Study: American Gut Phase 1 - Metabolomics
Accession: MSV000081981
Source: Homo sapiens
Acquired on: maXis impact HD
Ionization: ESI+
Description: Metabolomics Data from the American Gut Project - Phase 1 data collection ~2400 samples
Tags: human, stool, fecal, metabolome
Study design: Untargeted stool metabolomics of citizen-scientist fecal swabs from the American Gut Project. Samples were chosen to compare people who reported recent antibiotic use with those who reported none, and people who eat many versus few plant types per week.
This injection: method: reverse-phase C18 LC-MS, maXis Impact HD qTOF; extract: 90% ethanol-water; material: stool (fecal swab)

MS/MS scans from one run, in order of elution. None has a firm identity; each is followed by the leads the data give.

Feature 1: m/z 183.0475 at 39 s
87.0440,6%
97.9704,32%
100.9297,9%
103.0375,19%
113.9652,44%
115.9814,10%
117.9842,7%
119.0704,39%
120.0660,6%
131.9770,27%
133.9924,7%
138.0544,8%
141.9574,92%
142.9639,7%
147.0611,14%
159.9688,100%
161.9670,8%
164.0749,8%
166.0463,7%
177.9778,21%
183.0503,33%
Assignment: No confident formula. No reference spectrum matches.

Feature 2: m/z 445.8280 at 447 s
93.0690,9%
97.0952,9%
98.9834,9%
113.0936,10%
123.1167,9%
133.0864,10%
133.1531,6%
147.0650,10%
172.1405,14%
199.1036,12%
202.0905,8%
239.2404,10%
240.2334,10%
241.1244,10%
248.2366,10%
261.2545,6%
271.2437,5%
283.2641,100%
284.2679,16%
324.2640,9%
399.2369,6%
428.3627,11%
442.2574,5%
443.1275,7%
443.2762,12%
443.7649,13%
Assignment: By mass alone: 123.1167 C9H15+, 93.0690 C7H9+. No confident formula. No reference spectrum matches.

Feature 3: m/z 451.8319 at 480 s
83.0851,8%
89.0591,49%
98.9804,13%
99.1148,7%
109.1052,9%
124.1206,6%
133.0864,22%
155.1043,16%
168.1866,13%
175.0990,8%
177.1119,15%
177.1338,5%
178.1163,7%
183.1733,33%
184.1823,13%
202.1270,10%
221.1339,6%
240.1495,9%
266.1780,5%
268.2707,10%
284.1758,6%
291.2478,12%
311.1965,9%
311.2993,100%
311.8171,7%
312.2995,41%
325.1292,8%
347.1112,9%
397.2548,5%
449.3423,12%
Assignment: By mass alone: 89.0591 C4H9O2+, 83.0851 C6H11+. No confident formula. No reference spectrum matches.

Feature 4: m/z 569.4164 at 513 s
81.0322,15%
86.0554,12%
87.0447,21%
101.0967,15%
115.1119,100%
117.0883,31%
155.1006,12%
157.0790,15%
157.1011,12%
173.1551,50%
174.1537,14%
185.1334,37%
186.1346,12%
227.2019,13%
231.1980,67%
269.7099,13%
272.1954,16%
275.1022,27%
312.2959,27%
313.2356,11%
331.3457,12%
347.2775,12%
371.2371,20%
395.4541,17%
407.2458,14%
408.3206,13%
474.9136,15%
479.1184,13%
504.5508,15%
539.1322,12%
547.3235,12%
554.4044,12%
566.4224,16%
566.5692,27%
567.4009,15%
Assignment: By mass alone: 157.1011 C12H13+, 115.1119 C7H15O+, 101.0967 C6H13O+, 87.0447 C4H7O2+. No confident formula. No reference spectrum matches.

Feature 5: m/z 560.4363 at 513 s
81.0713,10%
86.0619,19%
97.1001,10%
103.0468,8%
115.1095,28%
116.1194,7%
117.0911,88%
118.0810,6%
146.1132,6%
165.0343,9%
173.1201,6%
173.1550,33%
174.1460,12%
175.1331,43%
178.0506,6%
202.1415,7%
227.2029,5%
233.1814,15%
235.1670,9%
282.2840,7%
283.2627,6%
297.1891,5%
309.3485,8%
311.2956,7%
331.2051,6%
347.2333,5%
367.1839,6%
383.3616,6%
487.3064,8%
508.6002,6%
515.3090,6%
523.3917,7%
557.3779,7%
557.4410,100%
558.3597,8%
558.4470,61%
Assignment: By mass alone: 117.0911 C6H13O2+, 97.1001 C7H13+. No confident formula. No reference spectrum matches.

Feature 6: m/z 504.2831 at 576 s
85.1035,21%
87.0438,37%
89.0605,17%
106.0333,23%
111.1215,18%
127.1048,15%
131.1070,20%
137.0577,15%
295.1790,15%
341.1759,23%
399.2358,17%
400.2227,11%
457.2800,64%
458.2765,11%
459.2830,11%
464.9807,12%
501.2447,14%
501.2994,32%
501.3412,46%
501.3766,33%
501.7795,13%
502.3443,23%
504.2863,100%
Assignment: Precursor loses CH2O2 to 458.2765. By mass alone: 131.1070 C7H15O2+, 87.0438 C4H7O2+. No confident formula. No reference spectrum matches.
